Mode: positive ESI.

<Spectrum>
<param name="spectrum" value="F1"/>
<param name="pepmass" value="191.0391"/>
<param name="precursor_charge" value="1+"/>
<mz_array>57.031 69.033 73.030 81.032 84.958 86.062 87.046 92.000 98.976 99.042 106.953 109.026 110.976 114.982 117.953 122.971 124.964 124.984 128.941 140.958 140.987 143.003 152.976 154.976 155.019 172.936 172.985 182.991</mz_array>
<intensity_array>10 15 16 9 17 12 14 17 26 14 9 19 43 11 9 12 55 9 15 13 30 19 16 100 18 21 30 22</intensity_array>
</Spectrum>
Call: No annotation. Elutes at 112 s.

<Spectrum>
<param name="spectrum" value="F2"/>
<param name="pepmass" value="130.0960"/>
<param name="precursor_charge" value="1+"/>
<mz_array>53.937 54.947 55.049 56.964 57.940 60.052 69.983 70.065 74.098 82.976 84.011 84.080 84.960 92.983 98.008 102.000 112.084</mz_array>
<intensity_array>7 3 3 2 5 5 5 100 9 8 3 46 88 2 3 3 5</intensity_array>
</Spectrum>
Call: No confident match or formula. Elutes at 104 s.

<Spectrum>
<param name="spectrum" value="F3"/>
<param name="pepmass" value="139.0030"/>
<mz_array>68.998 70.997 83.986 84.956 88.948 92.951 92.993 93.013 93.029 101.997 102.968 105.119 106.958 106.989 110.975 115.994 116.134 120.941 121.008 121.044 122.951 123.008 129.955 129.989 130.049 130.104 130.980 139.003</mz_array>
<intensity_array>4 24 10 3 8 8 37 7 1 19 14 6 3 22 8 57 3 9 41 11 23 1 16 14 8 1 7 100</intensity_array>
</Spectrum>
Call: Best ion formula, uncertain: C6H3O4+. This scan alone may not settle the call. Much of the strong signal is not assigned to this ion. Elutes at 148 s.

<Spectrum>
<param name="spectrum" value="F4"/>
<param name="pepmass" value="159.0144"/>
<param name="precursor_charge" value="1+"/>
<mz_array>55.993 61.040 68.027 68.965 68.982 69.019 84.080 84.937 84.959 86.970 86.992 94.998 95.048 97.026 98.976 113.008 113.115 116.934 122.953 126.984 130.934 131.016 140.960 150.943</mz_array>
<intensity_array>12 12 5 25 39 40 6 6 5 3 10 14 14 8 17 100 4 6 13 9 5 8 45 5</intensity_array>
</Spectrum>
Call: Losses from the precursor: CH2O2 to 113.008, CH2O2 + H2O to 94.998. Elutes at 115 s.

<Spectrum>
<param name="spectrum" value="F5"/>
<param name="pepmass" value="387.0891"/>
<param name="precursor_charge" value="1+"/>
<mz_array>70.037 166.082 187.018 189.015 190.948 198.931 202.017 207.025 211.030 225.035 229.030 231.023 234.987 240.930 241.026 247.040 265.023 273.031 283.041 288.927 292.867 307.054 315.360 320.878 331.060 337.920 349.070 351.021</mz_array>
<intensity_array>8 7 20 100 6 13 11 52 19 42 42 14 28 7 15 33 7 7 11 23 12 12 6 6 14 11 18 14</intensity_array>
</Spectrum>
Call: Losses from the precursor: C6H10O5 to 225.035, C6H12O6 to 207.025. Elutes at 97 s.

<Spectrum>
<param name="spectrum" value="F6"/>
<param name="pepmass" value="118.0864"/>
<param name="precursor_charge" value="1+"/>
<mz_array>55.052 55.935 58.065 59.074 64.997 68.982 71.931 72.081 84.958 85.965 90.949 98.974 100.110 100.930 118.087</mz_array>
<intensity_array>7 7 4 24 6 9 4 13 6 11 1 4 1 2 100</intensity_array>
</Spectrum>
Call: Losses from the precursor: CH2O2 to 72.081, C2H4O2 to 58.065. Main product ions: 72.081 C4H10N+, 58.065 C3H8N+. Composition C5H12NO2+; not identified further. Elutes at 107 s.

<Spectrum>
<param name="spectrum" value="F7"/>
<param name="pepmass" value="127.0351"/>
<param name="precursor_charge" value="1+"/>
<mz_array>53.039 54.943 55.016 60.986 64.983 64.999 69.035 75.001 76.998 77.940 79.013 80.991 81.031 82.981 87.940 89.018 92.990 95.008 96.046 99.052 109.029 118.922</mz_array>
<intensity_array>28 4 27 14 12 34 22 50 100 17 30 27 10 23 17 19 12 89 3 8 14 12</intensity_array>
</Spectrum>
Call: Probably not a sample metabolite as such: magnesium adduct ion, MgC3H7N2O2+. Elutes at 105 s.

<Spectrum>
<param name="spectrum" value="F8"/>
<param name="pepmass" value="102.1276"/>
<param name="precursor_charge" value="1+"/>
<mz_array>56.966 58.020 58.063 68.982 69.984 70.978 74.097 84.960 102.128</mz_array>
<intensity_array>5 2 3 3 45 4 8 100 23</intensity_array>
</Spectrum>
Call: Composition C6H16N+; not identified further. Much of the strong signal is not assigned to this ion. Elutes at 118 s.

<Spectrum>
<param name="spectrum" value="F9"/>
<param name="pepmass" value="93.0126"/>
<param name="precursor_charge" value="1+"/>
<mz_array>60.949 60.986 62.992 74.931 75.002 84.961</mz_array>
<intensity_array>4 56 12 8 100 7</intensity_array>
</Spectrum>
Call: Losses from the precursor: H2O to 75.002, CH4O to 60.986. Likely formula CH4N2OS ([M+H]+, ion CH5N2OS+). Elutes at 96 s.
Structure candidates for CH4N2OS [M+H]+, most likely first: 0.11 hydroxythiourea, NC(=S)NO | 0.07 diazenyl-methyl-oxidosulfanium, C[S+]([O-])N=N | 0.04 hydroxy (1E)-N-aminomethanimidothioate, NN=CSO | 0.03 hydroxy carbamimidothioate, N=C(N)SO | 0.03 methoxysulfanyldiazene, COSN=N | 0.72 something else

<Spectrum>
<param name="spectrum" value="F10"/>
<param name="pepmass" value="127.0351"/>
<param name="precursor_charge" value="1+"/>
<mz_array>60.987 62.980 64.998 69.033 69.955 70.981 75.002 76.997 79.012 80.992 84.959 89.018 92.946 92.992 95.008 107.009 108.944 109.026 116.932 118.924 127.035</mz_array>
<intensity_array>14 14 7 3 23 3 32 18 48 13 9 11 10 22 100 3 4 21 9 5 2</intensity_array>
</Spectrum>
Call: Probably not a sample metabolite as such: magnesium adduct ion, MgC3H7N2O2+. Elutes at 136 s.

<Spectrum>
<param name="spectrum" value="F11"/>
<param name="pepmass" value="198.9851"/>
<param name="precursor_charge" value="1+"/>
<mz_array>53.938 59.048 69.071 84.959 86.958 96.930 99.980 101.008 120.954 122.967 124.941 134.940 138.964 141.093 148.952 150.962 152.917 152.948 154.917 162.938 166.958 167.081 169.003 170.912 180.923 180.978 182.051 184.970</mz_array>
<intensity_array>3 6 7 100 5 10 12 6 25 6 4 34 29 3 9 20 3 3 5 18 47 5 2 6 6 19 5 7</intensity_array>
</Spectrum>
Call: Reads as inorganic or metal-containing ion. Elutes at 110 s.

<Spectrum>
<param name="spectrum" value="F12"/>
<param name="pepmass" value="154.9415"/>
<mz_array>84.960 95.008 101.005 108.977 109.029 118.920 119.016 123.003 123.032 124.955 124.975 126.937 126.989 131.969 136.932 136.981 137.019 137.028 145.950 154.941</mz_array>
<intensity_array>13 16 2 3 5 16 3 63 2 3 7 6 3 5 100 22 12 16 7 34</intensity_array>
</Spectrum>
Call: Losses from the precursor: H2O to 136.932, 2 H2O to 118.920. Elutes at 112 s.

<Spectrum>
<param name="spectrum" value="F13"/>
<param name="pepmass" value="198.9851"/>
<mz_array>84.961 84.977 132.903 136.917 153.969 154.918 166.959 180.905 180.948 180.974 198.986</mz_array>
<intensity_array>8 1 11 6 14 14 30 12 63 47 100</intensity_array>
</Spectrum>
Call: Reads as inorganic or metal-containing ion. Elutes at 142 s.

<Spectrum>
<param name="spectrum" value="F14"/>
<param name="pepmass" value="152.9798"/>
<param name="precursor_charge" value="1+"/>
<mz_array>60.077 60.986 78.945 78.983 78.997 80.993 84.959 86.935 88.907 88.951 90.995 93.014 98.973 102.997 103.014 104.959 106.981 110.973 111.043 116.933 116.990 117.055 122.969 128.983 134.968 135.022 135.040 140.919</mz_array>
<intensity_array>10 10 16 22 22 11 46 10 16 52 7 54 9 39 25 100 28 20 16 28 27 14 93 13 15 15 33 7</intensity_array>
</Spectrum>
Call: Losses from the precursor: H2O to 134.968, CH2O to 122.969. Best ion formula, uncertain: C2H5N2O2S2+. Much of the strong signal is not assigned to this ion. Elutes at 114 s.

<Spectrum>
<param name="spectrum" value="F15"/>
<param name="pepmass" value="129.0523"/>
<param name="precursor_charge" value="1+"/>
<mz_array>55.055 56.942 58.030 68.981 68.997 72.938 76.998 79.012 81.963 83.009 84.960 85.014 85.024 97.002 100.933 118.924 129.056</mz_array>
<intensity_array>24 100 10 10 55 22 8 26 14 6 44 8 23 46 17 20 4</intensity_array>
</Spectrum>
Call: Unknown. Elutes at 142 s.

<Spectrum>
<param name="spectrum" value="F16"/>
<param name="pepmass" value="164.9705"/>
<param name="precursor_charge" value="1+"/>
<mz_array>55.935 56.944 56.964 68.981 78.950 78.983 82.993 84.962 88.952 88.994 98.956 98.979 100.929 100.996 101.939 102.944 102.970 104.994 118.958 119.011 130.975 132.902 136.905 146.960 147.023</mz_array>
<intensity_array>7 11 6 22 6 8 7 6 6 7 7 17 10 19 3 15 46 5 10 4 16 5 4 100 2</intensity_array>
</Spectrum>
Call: Losses from the precursor: H2O to 146.960. Fragments: 146.960 C3ClN2O3+, 102.970 C2ClN2O+. Best ion formula, uncertain: C3H2ClN2O4+. Elutes at 98 s.

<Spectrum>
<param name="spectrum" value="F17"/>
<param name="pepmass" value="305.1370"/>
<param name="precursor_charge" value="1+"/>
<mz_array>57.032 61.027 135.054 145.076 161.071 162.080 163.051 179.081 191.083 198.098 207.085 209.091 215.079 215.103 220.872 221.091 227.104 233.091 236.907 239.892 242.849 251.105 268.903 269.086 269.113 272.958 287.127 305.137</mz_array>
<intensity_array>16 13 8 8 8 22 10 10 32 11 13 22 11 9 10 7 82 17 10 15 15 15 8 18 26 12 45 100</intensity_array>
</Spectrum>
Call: Losses from the precursor: H2O to 287.127, 3 H2O to 251.105. Elutes at 116 s.

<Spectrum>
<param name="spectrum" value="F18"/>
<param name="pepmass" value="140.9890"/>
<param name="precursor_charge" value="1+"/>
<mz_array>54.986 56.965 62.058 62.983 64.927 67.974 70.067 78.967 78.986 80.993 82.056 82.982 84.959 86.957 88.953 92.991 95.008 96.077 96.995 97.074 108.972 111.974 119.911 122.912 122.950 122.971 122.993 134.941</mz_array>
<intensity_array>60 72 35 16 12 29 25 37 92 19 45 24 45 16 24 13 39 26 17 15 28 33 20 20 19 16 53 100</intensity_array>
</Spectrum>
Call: Losses from the precursor: 3 H2O to 86.957. Elutes at 148 s.

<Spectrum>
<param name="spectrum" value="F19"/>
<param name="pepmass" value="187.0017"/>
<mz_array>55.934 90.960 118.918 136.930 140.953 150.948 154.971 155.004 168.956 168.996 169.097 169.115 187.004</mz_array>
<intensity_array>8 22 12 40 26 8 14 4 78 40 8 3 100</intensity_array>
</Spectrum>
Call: Reads as inorganic or metal-containing ion. Elutes at 131 s.

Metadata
Instrument: 6545 Q-TOF LC/MS
Study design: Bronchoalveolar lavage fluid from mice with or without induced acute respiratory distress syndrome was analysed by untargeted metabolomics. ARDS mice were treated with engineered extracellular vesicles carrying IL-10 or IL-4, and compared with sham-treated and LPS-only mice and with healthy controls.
Sample: run type: blank
Study: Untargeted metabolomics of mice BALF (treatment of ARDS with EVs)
